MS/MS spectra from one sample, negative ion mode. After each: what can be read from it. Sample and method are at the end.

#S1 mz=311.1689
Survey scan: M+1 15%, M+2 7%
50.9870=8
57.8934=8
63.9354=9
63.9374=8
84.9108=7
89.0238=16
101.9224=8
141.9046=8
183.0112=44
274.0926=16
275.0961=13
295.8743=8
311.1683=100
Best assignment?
Best ion formula, uncertain: C17H27O3S-. A better scan would help confirm this. RT 2.3 min. Collision energy 35.

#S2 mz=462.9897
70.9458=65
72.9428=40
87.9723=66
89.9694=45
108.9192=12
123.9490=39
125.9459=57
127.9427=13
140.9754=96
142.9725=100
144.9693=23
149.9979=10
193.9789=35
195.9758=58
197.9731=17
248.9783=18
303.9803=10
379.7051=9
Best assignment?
Likely inorganic or metal-containing ion. RT 2.3 min. Collision energy 35.

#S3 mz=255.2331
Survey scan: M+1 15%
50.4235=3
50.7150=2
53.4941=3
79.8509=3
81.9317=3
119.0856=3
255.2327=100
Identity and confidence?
Best ion formula, uncertain: C16H31O2-. A better scan would help confirm this. RT 2.3 min. Collision energy 35.

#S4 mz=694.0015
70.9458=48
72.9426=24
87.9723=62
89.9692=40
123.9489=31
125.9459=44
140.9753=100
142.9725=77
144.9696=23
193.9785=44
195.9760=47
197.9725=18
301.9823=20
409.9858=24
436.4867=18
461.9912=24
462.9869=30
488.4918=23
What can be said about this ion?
Likely inorganic or metal-containing ion. The spectrum may be mixed. RT 2.3 min. Collision energy 35.

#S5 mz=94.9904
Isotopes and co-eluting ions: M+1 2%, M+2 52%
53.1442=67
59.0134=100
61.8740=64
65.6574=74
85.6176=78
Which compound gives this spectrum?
Best ion formula, uncertain: CH4O3P-. A better scan would help confirm this. Some main peaks are unassigned, so the spectrum may be mixed. RT 2.3 min. Collision energy 35.

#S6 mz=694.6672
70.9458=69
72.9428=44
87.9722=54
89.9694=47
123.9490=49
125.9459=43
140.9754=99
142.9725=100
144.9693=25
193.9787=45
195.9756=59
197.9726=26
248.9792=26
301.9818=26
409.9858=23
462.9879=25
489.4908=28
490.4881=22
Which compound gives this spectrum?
Likely inorganic or metal-containing ion. The spectrum may be mixed. RT 2.3 min. Collision energy 35.

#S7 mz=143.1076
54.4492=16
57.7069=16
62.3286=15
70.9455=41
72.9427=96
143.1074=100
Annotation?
Composition C8H15O2-; not identified further. A better scan would help confirm this. Some main peaks are unassigned, so the spectrum may be mixed. The spectrum may be mixed. RT 2.3 min. Collision energy 35.

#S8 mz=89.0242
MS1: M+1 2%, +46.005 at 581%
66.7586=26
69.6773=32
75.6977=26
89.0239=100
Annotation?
Best ion formula, uncertain: C3H5O3-. A better scan would help confirm this. RT 2.3 min. Collision energy 35.

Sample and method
Source: Vibrio cholerae
Acquired on: Thermo Fusion Orbitrap
Material: bacterial cells
Strain: N16961 background
Method: hilic neg
This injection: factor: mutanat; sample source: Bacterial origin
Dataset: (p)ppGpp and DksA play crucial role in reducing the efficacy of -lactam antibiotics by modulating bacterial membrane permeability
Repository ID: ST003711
